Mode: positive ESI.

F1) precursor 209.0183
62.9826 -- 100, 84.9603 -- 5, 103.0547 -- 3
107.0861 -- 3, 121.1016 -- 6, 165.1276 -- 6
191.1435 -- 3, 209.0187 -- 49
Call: Formula: undetermined. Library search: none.

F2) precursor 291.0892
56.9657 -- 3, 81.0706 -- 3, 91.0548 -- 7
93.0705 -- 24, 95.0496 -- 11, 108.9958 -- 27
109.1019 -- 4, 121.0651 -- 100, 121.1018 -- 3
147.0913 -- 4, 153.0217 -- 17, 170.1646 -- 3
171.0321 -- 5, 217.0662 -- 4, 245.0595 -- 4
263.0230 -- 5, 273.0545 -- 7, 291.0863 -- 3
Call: Formula candidates: C15H16ClN2O2+ (62% of fragment height); C12H19O6S+ (64% of fragment height). If right, neutral C15H15ClN2O2, [M+H]+. Assuming C15H16ClN2O2+: peaks explained: 171.0321 C7H8ClN2O+, 153.0217 C7H6ClN2+, 121.0651 C8H9O+, 95.0496 C6H7O+, 93.0705 C7H9+, 91.0548 C7H7+. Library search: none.

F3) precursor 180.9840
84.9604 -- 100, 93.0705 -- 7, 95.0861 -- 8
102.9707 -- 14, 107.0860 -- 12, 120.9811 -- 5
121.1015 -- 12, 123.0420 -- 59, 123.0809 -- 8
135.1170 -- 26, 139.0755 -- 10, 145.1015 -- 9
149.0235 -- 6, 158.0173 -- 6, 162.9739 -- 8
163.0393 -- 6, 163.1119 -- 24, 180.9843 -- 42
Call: Formula: undetermined. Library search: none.

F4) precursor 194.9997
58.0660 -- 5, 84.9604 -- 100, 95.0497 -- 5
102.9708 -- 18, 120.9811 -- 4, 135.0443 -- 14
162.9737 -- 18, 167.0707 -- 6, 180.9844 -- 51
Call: Reads as inorganic or metal-containing ion.

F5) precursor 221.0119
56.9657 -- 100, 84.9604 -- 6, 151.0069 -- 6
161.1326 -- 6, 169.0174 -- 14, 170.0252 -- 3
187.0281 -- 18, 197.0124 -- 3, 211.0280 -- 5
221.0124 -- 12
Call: Probably not a sample metabolite as such: calcium adduct ion, CaC9H9O4+.

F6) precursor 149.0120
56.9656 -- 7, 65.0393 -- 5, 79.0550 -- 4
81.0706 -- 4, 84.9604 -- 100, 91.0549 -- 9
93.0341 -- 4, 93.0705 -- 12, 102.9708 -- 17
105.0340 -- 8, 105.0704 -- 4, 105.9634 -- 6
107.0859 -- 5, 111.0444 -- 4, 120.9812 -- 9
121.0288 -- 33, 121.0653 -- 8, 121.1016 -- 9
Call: Mass differences fit C2H6O to 102.9708. Formula: undetermined. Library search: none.

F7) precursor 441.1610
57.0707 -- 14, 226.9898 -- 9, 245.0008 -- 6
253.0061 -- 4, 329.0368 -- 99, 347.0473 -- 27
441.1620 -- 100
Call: Formula candidates: C18H25N4O9+ (51% of fragment height). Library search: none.

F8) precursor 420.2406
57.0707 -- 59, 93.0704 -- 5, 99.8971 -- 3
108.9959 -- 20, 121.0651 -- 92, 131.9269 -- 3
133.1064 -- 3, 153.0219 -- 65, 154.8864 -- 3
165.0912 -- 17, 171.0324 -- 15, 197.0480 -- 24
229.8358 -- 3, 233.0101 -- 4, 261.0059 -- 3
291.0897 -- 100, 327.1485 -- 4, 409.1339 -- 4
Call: [M+NH4]+ of C20H34O6S, probably entsufon, CC(C)(C)CC(C)(C)c1ccc(OCCOCCOCCS(=O)(=O)O)cc1. Class: Benzene and substituted derivatives.
Ranked candidates for C20H34O6S [M+NH4]+: entsufon, CC(C)(C)CC(C)(C)c1ccc(OCCOCCOCCS(=O)(=O)O)cc1: 0.80; other: 0.20
Assigned peaks: 57.0707 C4H9+; 93.0704 C7H9+; 108.9959 C2H5O3S+; 121.0651 C8H9O+; 153.0219 C4H9O4S+; 165.0912 C10H13O2+; 171.0324 C4H11O5S+; 197.0480 C6H13O5S+; 291.0897 C12H19O6S+ (loss of C8H19N)

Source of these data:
Mass spectrometer: Q Exactive
Preparation in this study: Chemical standards in plate wells, analysed by LC-MS/MS on a Q Exactive.
Method: Q Exactive, re-run after instrument repair
Material: chemical standards (plate 2)
Run type: standard
Study: MSMS-Chooser - GNPS00002 CORRECT
